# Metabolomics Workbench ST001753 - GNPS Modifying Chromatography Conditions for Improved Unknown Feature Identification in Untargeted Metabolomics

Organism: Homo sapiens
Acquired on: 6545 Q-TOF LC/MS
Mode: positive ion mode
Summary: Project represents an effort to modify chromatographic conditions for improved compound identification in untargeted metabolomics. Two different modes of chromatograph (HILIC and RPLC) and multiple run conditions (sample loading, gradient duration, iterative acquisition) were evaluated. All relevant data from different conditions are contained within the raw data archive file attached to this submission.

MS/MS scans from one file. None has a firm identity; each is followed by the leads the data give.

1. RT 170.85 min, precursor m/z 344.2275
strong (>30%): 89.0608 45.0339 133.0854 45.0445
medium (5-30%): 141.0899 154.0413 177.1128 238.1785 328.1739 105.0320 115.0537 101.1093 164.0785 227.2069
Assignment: By mass alone: 115.0537 C9H7+, 45.0339 C2H5O+. No formula scored well. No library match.

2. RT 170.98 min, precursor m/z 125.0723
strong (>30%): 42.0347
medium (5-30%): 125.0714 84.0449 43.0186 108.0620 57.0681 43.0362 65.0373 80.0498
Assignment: By mass alone: 84.0449 C4H6NO+, 80.0498 C5H6N+, 43.0186 C2H3O+, 42.0347 C2H4N+. Often a marker: 84.0449 (glutamate or glutamine fragment); isomers are possible. No formula scored well. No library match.

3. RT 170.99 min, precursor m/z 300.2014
strong (>30%): 89.0599 [C4H9O2+] 45.0340 [C2H5O+]
medium (5-30%): 133.0863 [C6H13O3+] 95.0836 239.1482 [C10H23O6+ loss of C2H7NO] 285.1545 221.1722 177.1120 148.0839
weak (<5%): 227.2124 283.1689 244.2577
Assignment: [M+NH4]+ of C12H26O7, probably Hexaethylene glycol, OCCOCCOCCOCCOCCOCCO.
Structure candidates for C12H26O7 [M+NH4]+, most likely first: Hexaethylene glycol, OCCOCCOCCOCCOCCOCCO 0.88; not listed 0.12

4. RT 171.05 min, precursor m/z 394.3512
strong (>30%): 89.0605 195.1218 [C8H19O5+] 45.0342 [C2H5O+] 57.0689 [C4H9+] 133.0858 209.0775 45.0441
medium (5-30%): 337.1612 196.1243 359.0374 321.1624 151.0926
weak (<5%): 209.1200
Assignment: Best ion formula, uncertain: C21H48NO5+. The call may need more than this one scan.
Structure candidates for C21H44O5 [M+NH4]+, most likely first: 2-[2-[2-(2-tridecoxyethoxy)ethoxy]ethoxy]ethanol, CCCCCCCCCCCCCOCCOCCOCCOCCO 0.10; not listed 0.90

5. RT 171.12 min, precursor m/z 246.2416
strong (>30%): 246.2420 [C14H32NO2+ precursor] 88.0755 [C4H10NO+]
medium (5-30%): 44.0499 [C2H6N+] 106.0877 70.0668 206.1376 124.0828 42.0333 [C2H4N+] 125.0377
weak (<5%): 184.1982 45.0342 [C2H5O+] 88.1058
Assignment: Ion formula C14H32NO2+; adduct and structure open.
Structure candidates for C14H28O2 [M+NH4]+, most likely first: Myristic acid, CCCCCCCCCCCCCC(=O)O 0.30; not listed 0.70

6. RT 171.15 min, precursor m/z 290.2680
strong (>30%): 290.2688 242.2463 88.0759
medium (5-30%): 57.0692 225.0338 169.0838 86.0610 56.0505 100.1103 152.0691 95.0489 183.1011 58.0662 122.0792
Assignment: Best ion formula, uncertain: C16H36NO3+.

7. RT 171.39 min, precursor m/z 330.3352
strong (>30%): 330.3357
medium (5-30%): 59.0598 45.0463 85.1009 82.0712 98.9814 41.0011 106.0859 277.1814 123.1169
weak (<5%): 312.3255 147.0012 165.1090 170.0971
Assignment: Best ion formula, uncertain: C20H44NO2+. The call may need more than this one scan.

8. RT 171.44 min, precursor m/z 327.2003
strong (>30%): 45.0339 [C2H5O+] 89.0599 [C4H9O2+] 45.0441
medium (5-30%): 160.0828 41.0006 133.0839 98.9808 99.0797 [C6H11O+] 309.2009 137.0948 83.0859 [C6H11+] 137.0562 204.1727 265.1772
Assignment: Tentatively heptaethylene glycol, OCCOCCOCCOCCOCCOCCOCCO (C14H30O8, [M+H]+). This ion alone may not settle the call.

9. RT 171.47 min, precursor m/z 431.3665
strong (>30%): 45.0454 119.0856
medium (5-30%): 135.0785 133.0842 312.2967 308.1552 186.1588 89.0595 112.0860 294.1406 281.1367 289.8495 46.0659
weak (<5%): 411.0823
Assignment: By mass alone: 119.0856 C9H11+, 112.0860 C5H10N3+, 89.0595 C4H9O2+, 46.0659 C2H8N+. No formula scored well. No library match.

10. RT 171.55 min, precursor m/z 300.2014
strong (>30%): 89.0599 [C4H9O2+] 45.0339 [C2H5O+]
medium (5-30%): 210.1837 133.0845 258.1297 239.1494 [C10H23O6+ loss of C2H7NO] 227.2086 115.0546 [C9H7+] 283.2817
weak (<5%): 195.1217 [C8H19O5+] 283.1917
Assignment: [M+NH4]+ of C12H26O7, probably Hexaethylene glycol, OCCOCCOCCOCCOCCOCCO.
Structure candidates for C12H26O7 [M+NH4]+, most likely first: Hexaethylene glycol, OCCOCCOCCOCCOCCOCCO 0.88; not listed 0.12

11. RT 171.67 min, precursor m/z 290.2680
strong (>30%): 290.2704 [C16H36NO3+ precursor] 242.2450
medium (5-30%): 122.0806 [C4H12NO3+] 56.0493 [C3H6N+] 88.0755 [C4H10NO+] 207.1256 57.0694 [C4H9+] 58.0653 [C3H8N+] 127.0758 [C7H11O2+] 165.1133 248.1491 43.0549 [C3H7+]
weak (<5%): 100.1115 [C6H14N+] 71.0845 [C5H11+]
Assignment: Ion formula C16H36NO3+; adduct and structure open. Class: Organonitrogen compounds.

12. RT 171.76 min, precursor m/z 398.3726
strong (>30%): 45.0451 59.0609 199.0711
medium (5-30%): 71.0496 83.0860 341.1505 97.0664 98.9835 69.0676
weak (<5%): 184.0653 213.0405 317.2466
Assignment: By mass alone: 83.0860 C6H11+, 71.0496 C4H7O+, 59.0609 C2H7N2+. No formula scored well. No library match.

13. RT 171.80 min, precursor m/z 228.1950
strong (>30%): 95.0843 69.0697 [C5H9+] 67.0549 [C5H7+] 70.0726 109.1007 [C8H13+] 79.0537 [C6H7+] 126.0904 [C7H12NO+] 81.0694 [C6H9+]
medium (5-30%): 55.0533 [C4H7+] 109.0638 [C7H9O+] 123.1161 [C9H15+] 42.0420 131.0323 183.1753 [C12H23O+ loss of CH3NO]
Assignment: Best ion formula, uncertain: C13H26NO2+.

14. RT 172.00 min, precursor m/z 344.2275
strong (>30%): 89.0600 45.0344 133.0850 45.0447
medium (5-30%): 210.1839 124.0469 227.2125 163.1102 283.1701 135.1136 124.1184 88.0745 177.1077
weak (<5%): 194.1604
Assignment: By mass alone: 89.0600 C4H9O2+, 45.0344 C2H5O+. Often a marker: 89.0600 (polyethylene glycol unit); isomers are possible. No formula scored well. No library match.

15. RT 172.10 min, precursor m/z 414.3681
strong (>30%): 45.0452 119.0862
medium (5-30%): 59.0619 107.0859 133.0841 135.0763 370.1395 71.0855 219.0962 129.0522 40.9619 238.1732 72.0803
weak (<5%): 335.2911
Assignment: By mass alone: 119.0862 C9H11+, 107.0859 C8H11+, 72.0803 C4H10N+, 71.0855 C5H11+. Formula candidates: C23H48N3O3+ (score 0.27, explains 65%). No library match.

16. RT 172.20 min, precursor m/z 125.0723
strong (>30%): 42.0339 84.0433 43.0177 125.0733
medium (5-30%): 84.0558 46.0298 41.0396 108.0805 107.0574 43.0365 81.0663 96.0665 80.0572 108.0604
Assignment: By mass alone: 43.0177 C2H3O+, 42.0339 C2H4N+. No formula scored well. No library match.

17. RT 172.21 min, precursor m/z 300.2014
strong (>30%): 45.0339 [C2H5O+] 89.0602 [C4H9O2+] 133.0846
medium (5-30%): 85.1012 [C6H13+] 96.0888 83.0871 43.0179 [C2H3O+] 115.0553 87.0432 [C4H7O2+] 177.1071 213.1061 218.1462
weak (<5%): 218.7730 145.0703
Assignment: [M+NH4]+ of C12H26O7, probably Hexaethylene glycol, OCCOCCOCCOCCOCCOCCO.
Structure candidates for C12H26O7 [M+NH4]+, most likely first: Hexaethylene glycol, OCCOCCOCCOCCOCCOCCO 0.89; not listed 0.11

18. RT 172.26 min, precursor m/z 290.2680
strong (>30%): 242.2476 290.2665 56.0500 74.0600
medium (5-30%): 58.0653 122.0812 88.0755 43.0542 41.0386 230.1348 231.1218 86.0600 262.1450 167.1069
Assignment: By mass alone: 122.0812 C4H12NO3+, 88.0755 C4H10NO+, 86.0600 C4H8NO+, 74.0600 C3H8NO+, 58.0653 C3H8N+, 56.0500 C3H6N+, 43.0542 C3H7+, 41.0386 C3H5+. Formula candidates: C16H36NO3+ (score 0.46, explains 69%). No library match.

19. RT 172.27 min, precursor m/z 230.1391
strong (>30%): 230.1393 [C12H16N5+ precursor] 124.0872 [C6H10N3+]
medium (5-30%): 107.0616 148.0842 66.0332 [C4H4N+] 82.0650 [C5H8N+] 149.0790 57.0698 [C4H9+]
weak (<5%): 149.1349 188.0883 185.9520 98.0984 123.1169 172.0888
Assignment: Best ion formula, uncertain: C12H16N5+. The call may need more than this one scan.

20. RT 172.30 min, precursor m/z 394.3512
strong (>30%): 151.0971 [C6H15O4+] 195.1219 [C8H19O5+] 89.0587 45.0453 45.0343 [C2H5O+] 133.0841 43.0537 [C3H7+]
medium (5-30%): 73.0638 [C4H9O+] 55.0536 [C4H7+] 112.8957 336.1338 177.1124 134.0882 133.1112
Assignment: C21H48NO5+; most likely C21H44O5 as [M+NH4]+. No structure assigned.
Structure candidates for C21H44O5 [M+NH4]+, most likely first: 2-[2-[2-(2-tridecoxyethoxy)ethoxy]ethoxy]ethanol, CCCCCCCCCCCCCOCCOCCOCCOCCO 0.44; 2-[2-[2-[2-(11-methyldodecoxy)ethoxy]ethoxy]ethoxy]ethanol, CC(C)CCCCCCCCCCOCCOCCOCCOCCO 0.04; not listed 0.52

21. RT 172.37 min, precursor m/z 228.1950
strong (>30%): 67.0563 55.0537 [C4H7+] 81.0684 83.0848 [C6H11+] 69.0690 [C5H9+] 95.0858 [C7H11+] 108.0450 97.1011 [C7H13+]
medium (5-30%): 79.0520
weak (<5%): 81.1002 55.0766
Assignment: Ion formula C13H26NO2+; adduct and structure open.

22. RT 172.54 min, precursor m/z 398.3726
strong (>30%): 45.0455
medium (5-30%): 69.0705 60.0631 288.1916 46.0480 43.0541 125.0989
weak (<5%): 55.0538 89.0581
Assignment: By mass alone: 69.0705 C5H9+, 43.0541 C3H7+. Formula candidates: C23H48N3O2+ (score 0.30, explains 68%). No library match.

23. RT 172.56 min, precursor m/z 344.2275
strong (>30%): 45.0341 [C2H5O+] 45.0451 89.0598 [C4H9O2+] 133.0854 [C6H13O3+]
medium (5-30%): 177.1090 255.2049 169.0228 139.0638 326.2775 129.0932 59.0598 239.1412 283.1697 327.2032
Assignment: Best ion formula, uncertain: C14H34NO8+. The call may need more than this one scan.
Structure candidates for C14H30O8 [M+NH4]+, most likely first: heptaethylene glycol, OCCOCCOCCOCCOCCOCCOCCO 0.42; not listed 0.58

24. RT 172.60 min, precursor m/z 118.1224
strong (>30%): 59.0734 58.0658 [C3H8N+ loss of C3H8O] 44.0500 [C2H6N+ loss of C4H10O] 72.0810 [C4H10N+ loss of C2H6O] 45.0340 [C2H5O+ loss of C4H11N] 100.1116 [C6H14N+ loss of H2O] 118.1235 [C6H16NO+ precursor]
medium (5-30%): 74.0965 [C4H12N+ loss of C2H4O] 46.0667
weak (<5%): 88.0762 [C4H10NO+ loss of C2H6] 56.0486
Assignment: [M+H]+ of C6H15NO, probably N,N-Diethylethanolamine, CCN(CC)CCO. Class: Organonitrogen compounds.
Structure candidates for C6H15NO [M+H]+, most likely first: N,N-Diethylethanolamine, CCN(CC)CCO 0.80; not listed 0.20

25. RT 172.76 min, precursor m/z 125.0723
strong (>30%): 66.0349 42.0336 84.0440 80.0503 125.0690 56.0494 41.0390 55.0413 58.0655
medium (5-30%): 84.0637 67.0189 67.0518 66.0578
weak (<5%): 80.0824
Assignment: Neutral losses: CH3NO to 80.0503. By mass alone: 84.0440 C4H6NO+, 80.0503 C5H6N+, 58.0655 C3H8N+, 56.0494 C3H6N+, 42.0336 C2H4N+, 41.0390 C3H5+. Often a marker: 84.0440 (glutamate or glutamine fragment); isomers are possible. No formula scored well. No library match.

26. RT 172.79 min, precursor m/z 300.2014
strong (>30%): 45.0343 [C2H5O+] 89.0600 [C4H9O2+] 133.0864 [C6H13O3+]
medium (5-30%): 87.0435 [C4H7O2+] 42.0342 210.1817 238.1793 123.0819 282.2563 203.1423 129.0905 [C7H13O2+] 97.0978 151.0947 177.1083
Assignment: [M+NH4]+ of C12H26O7, probably Hexaethylene glycol, OCCOCCOCCOCCOCCOCCO.
Structure candidates for C12H26O7 [M+NH4]+, most likely first: Hexaethylene glycol, OCCOCCOCCOCCOCCOCCO 0.86; not listed 0.14

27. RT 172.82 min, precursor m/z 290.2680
strong (>30%): 290.2681 [C16H36NO3+ precursor] 242.2467 [C15H32NO+ loss of CH4O2] 56.0496 [C3H6N+]
medium (5-30%): 122.0819 [C4H12NO3+] 74.0592 [C3H8NO+] 83.0603 88.0747 [C4H10NO+] 164.9616 206.1332 114.0552 134.0979
weak (<5%): 118.0865 [C5H12NO2+] 243.2526 59.0347
Assignment: C16H36NO3+; most likely C16H35NO3 as [M+H]+. No structure assigned. Class: Organonitrogen compounds.
Structure candidates for C16H35NO3 [M+H]+, most likely first: N,N-bis(2-hydroxyethyl)dodecan-1-amine oxide, CCCCCCCCCCCC[N+]([O-])(CCO)CCO 0.49; not listed 0.51

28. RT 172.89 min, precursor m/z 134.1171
strong (>30%): 86.0961 [C5H12N+ loss of CH4O2]
medium (5-30%): 107.0607 64.9257 134.1200 46.0364 104.0559 81.0706 [C6H9+ loss of 2 H2O + NH3] 58.0646 [C3H8N+ loss of C3H8O2] 77.0374
weak (<5%): 70.0646
Assignment: Best ion formula, uncertain: C6H16NO2+. The call may need more than this one scan.

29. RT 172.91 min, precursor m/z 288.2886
strong (>30%): 288.2895 [C17H38NO2+ precursor] 106.0866 [C4H12NO2+]
medium (5-30%): 43.0185 [C2H3O+] 85.1013 [C6H13+] 88.0752 [C4H10NO+] 114.0738 45.0457 116.0704 44.0506 102.0553 57.0708 [C4H9+] 156.0791 71.0846 [C5H11+] 123.0809
Assignment: C17H38NO2+; most likely C17H37NO2 as [M+H]+. No structure assigned.
Structure candidates for C17H34O2 [M+NH4]+, most likely first: Methyl hexadecanoate, CCCCCCCCCCCCCCCC(=O)OC 0.19; FA 17:0, CCCCCCCCCCCCCCCCC(=O)O 0.05; not listed 0.76
